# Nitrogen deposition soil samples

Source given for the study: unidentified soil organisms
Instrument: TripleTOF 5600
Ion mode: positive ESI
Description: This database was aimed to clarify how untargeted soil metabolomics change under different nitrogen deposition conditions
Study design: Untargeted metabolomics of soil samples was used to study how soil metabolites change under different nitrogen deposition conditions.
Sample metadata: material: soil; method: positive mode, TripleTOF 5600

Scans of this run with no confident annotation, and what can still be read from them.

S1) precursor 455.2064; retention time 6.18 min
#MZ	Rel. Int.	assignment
121.065	125	C8H9O+
133.063	76
137.060	150	C8H9O2+
149.061	99	C9H9O2+
151.075	207	C9H11O2+
161.058	61
163.040	257	C9H7O3+
163.076	98	C10H11O2+
175.043	117
177.055	98	C10H9O3+
179.033	64	C9H7O4+
187.074	76	C12H11O2+
191.034	111	C10H7O4+
203.103	438
205.088	252	C12H13O3+
205.124	440	C13H17O2+
217.087	189	C13H13O3+
217.124	65	C14H17O2+
231.067	139	C13H11O4+
233.076	56
235.088	68
321.123	59
329.102	120	C18H17O6+
353.137	138	C21H21O5+
369.132	99	C21H21O6+
381.135	336	C22H21O6+
387.152	267
399.147	154	C22H23O7+
409.114	67
409.170	60
409.207	60
427.207	61
437.194	605	C26H29O6+
437.352	70
438.247	92
455.206	1000	precursor
-> Likely formula C26H30O7 ([M+H]+, ion C26H31O7+). (p = 0.82)

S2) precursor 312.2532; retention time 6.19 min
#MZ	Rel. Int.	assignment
43.058	99
55.057	260
57.073	199
67.056	267
69.072	83
71.088	105
77.040	99	C6H5+
79.061	67
81.073	79
85.029	69	C4H5O2+
89.059	71
91.055	358	C7H7+
93.071	278	C7H9+
95.048	49	C6H7O+
95.085	294	C7H11+
97.104	49
105.070	257	C8H9+
107.090	78
109.104	289
119.085	55	C9H11+
123.118	111	C9H15+
125.098	169	C8H13O+
131.086	172	C10H11+
133.088	58
133.098	145
139.109	59
147.118	305	C11H15+
154.121	94
171.112	99
179.143	435	C12H19O+
189.163	138
193.159	157	C13H21O+
249.218	198
277.218	1000	C18H29O2+
294.244	129	C18H32NO2+
294.261	215
-> Best ion formula, uncertain: C18H34NO3+. (p = 0.61)

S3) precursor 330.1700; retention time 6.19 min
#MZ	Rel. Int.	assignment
67.056	77
77.039	127	C6H5+
79.053	95	C6H7+
81.072	124
91.055	352	C7H7+
93.070	61	C7H9+
103.053	96	C8H7+
105.070	871	C8H9+
107.051	480
109.100	79	C8H13+
115.056	101
119.055	110
121.064	455	C8H9O+
123.122	70
128.064	71
129.069	43	C10H9+
131.049	137	C9H7O+
131.084	144
133.065	1000	C9H9O+
133.109	59
135.082	262
135.116	73	C10H15+
145.062	151
147.080	199	C10H11O+
159.081	190	C11H11O+
163.076	759	C10H11O2+
171.079	280
177.089	101
189.092	233	C12H13O2+
239.111	146
259.206	61
277.112	42
295.218	65
295.235	86
313.139	67
330.168	275	precursor
-> Tentatively c1cc(OCC2CO2)ccc1Cc1ccc(OCC2CO2)cc1 or a related isomer (C19H20O4, [M+NH4]+). Likely class: Benzene and substituted derivatives. (p = 0.56).
Ranked candidates for C19H20O4 [M+NH4]+: 0.30 c1cc(OCC2CO2)ccc1Cc1ccc(OCC2CO2)cc1; 0.12 c1ccc(OCC2CO2)c(Cc2ccccc2OCC2CO2)c1; 0.07 c1ccc(OCC2CO2)c(Cc2ccc(OCC3CO3)cc2)c1; 0.51 none of these

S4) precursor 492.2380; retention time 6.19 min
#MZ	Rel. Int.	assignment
91.055	58	C7H7+
105.069	149	C8H9+
107.049	364	C7H7O+
119.048	27
119.086	28
121.064	116	C8H9O+
129.070	28
131.053	40
131.089	50
133.064	295	C9H9O+
135.077	42
145.065	271	C10H9O+
147.080	75	C10H11O+
159.081	171	C11H11O+
163.075	918	C10H11O2+
171.079	44	C12H11O+
177.093	81	C11H13O2+
189.091	169	C12H13O2+
201.090	49	C13H13O2+
207.103	45	C12H15O3+
211.075	29
233.099	34
235.111	27
237.089	31
239.110	58
251.117	29
265.119	83
267.101	81	C17H15O3+
269.112	41
277.122	66	C19H17O2+
295.130	54
325.145	181	C20H21O4+
339.156	51
369.176	84
457.202	119	C29H29O5+
492.238	1000	precursor
-> Likely formula C29H30O6 ([M+NH4]+, ion C29H34NO6+). (p = 0.95).
Ranked candidates for C29H30O6 [M+NH4]+: 0.09 c1ccc(OCC2CO2)c(Cc2cccc(Cc3ccccc3OCC3CO3)c2OCC2CO2)c1; 0.06 CC(c1ccc(OCC2CO2)cc1)(c1ccc(OCC2CO2)cc1)c1ccc(OCC2CO2)cc1; 0.04 c1cc(OCC2CO2)ccc1Cc1ccc(Cc2ccc(OCC3CO3)cc2)c(OCC2CO2)c1; 0.81 none of these

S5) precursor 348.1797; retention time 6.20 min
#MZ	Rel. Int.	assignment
80.050	102
91.057	54
93.075	37
98.984	75
103.055	115	C8H7+
105.072	425	C8H9+
107.050	683	C7H7O+
117.069	82	C9H9+
121.065	188	C8H9O+
131.049	43	C9H7O+
133.065	1000	C9H9O+
135.083	88
145.065	386	C10H9O+
163.076	435	C10H11O2+
181.088	255	C10H13O3+
211.067	220
-> Likely formula C19H22O5 ([M+NH4]+, ion C19H26NO5+). (p = 0.73).
Ranked candidates for C19H22O5 [M+NH4]+: 0.09 OCC(O)COc1ccc(Cc2ccc(OCC3CO3)cc2)cc1; 0.06 OCC(O)COc1ccccc1Cc1ccccc1OCC1CO1; 0.05 OCC(O)COc1ccccc1Cc1ccc(OCC2CO2)cc1; 0.80 none of these

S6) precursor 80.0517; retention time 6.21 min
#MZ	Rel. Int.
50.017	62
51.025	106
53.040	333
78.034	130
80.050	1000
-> Ion formula C5H6N+; adduct and structure open.

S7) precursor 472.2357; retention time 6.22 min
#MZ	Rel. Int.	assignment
100.113	92
107.090	95
109.103	24
145.103	28
146.107	83
151.074	84
153.016	296
153.057	255
161.061	73	C10H9O2+
163.041	248	C9H7O3+
177.092	30
179.037	61
191.036	63	C10H7O4+
203.107	503	C13H15O2+
219.102	373	C13H15O3+
220.103	102
291.065	117
309.072	362
329.096	125
329.109	332
365.135	566
365.152	87
381.122	67
398.133	183
437.177	48
437.199	1000	C26H29O6+
454.197	98
-> Best ion formula, uncertain: C26H34NO7+. This ion alone may not settle the call. (p = 0.75)

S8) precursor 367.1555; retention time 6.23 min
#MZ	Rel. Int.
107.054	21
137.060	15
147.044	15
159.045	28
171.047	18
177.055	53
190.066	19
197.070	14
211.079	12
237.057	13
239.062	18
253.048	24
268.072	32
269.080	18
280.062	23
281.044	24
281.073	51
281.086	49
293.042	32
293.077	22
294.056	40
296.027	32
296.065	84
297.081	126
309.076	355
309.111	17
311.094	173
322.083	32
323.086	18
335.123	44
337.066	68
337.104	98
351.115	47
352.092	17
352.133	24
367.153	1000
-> Best ion formula, uncertain: C22H23O5+. A better scan would help confirm this.

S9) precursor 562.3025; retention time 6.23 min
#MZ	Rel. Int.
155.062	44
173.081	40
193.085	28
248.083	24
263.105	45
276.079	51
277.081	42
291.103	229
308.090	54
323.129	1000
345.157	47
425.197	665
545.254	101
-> Best ion formula, uncertain: C30H44NO9+. Much of the strong signal is not assigned to this ion.

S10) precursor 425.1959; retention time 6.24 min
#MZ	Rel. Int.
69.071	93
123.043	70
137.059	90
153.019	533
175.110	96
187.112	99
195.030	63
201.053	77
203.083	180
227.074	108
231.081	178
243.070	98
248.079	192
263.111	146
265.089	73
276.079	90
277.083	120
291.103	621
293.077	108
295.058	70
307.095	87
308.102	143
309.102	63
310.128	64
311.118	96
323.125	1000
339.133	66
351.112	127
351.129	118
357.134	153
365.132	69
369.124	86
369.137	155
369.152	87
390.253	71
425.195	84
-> Best ion formula, uncertain: C25H29O6+.

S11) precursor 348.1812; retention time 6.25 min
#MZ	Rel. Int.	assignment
55.056	85
81.070	77	C6H9+
105.070	438	C8H9+
107.050	500	C7H7O+
107.089	89
119.090	62
121.066	314	C8H9O+
133.064	1000	C9H9O+
145.064	361	C10H9O+
159.108	36
163.074	201
181.082	96
181.089	115
207.099	82
348.176	107
-> Likely formula C19H22O5 ([M+NH4]+, ion C19H26NO5+). (p = 0.73).
Ranked candidates for C19H22O5 [M+NH4]+: 0.09 OCC(O)COc1ccc(Cc2ccc(OCC3CO3)cc2)cc1; 0.06 OCC(O)COc1ccccc1Cc1ccccc1OCC1CO1; 0.05 OCC(O)COc1ccccc1Cc1ccc(OCC2CO2)cc1; 0.80 none of these

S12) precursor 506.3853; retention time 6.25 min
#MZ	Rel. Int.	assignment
105.070	116	C8H9+
107.083	103
121.100	242
131.086	114	C10H11+
133.111	82
145.103	85	C11H13+
147.116	268	C11H15+
159.116	162	C12H15+
161.129	72
175.150	244	C13H19+
177.160	161
187.147	195	C14H19+
189.160	206
195.038	109
197.132	60	C15H17+
199.152	131
201.164	722	C15H21+
205.157	568
207.178	61
213.167	114
215.190	125
219.175	169	C15H23O+
223.168	476	C14H23O2+
241.195	66	C18H25+
247.161	67
389.321	154	C29H41+
407.323	616
425.342	994	C29H45O2+
443.333	120
443.363	60
453.307	91
453.344	514
453.371	121
471.352	1000	C30H47O4+
489.378	94
506.382	416	precursor
-> Ion formula C30H52NO5+; adduct and structure open. A better scan would help confirm this. (p = 0.93)

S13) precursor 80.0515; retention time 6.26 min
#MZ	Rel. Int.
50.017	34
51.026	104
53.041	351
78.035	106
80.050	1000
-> Ion formula C5H6N+; adduct and structure open.

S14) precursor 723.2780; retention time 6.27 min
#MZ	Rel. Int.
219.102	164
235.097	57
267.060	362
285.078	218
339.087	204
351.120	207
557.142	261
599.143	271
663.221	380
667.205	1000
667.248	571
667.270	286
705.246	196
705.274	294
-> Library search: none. No confident formula.

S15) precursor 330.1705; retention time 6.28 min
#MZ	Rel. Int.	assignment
57.034	52	C3H5O+
65.043	66
67.056	151	C5H7+
77.042	114
81.074	74
91.056	495	C7H7+
93.075	53
95.048	80	C6H7O+
98.985	68
103.053	146	C8H7+
105.070	746	C8H9+
107.051	627	C7H7O+
109.102	129	C8H13+
115.060	140
121.064	518	C8H9O+
131.045	87
131.081	110
133.065	1000	C9H9O+
135.078	80
145.061	197
147.082	50	C10H11O+
155.107	239	C9H15O2+
159.081	292	C11H11O+
163.075	697	C10H11O2+
171.082	206	C12H11O+
177.092	182	C11H13O2+
178.080	73
179.139	73
189.092	442	C12H13O2+
207.100	158
236.075	147
277.125	68	C19H17O2+
277.222	57
295.219	234
295.232	130
330.170	299	precursor
-> Tentatively c1cc(OCC2CO2)ccc1Cc1ccc(OCC2CO2)cc1 or a related isomer (C19H20O4, [M+NH4]+). (p = 0.55).
Ranked candidates for C19H20O4 [M+NH4]+: 0.30 c1cc(OCC2CO2)ccc1Cc1ccc(OCC2CO2)cc1; 0.12 c1ccc(OCC2CO2)c(Cc2ccccc2OCC2CO2)c1; 0.07 c1ccc(OCC2CO2)c(Cc2ccc(OCC3CO3)cc2)c1; 0.51 none of these

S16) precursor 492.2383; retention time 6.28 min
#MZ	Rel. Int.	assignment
91.055	78	C7H7+
105.071	286	C8H9+
107.050	240	C7H7O+
115.055	39	C9H7+
119.050	65	C8H7O+
121.065	126	C8H9O+
128.063	35
129.069	45	C10H9+
131.051	40
131.086	72	C10H11+
133.065	446	C9H9O+
135.080	58	C9H11O+
143.085	36	C11H11+
145.066	209	C10H9O+
147.080	100	C10H11O+
159.080	158	C11H11O+
163.076	479	C10H11O2+
171.081	85	C12H11O+
177.092	45	C11H13O2+
189.092	149	C12H13O2+
201.093	48	C13H13O2+
207.103	66	C12H15O3+
237.090	75	C16H13O2+
239.110	36
249.099	44
251.104	42
261.089	35
265.117	35
267.112	36
277.120	38
295.134	83	C19H19O3+
325.150	65
339.149	38
439.195	71	C29H27O4+
457.216	39
492.240	1000	precursor
-> Likely formula C29H30O6 ([M+NH4]+, ion C29H34NO6+). (p = 0.95).
Ranked candidates for C29H30O6 [M+NH4]+: 0.09 c1ccc(OCC2CO2)c(Cc2cccc(Cc3ccccc3OCC3CO3)c2OCC2CO2)c1; 0.06 CC(c1ccc(OCC2CO2)cc1)(c1ccc(OCC2CO2)cc1)c1ccc(OCC2CO2)cc1; 0.04 c1cc(OCC2CO2)ccc1Cc1ccc(Cc2ccc(OCC3CO3)cc2)c(OCC2CO2)c1; 0.81 none of these
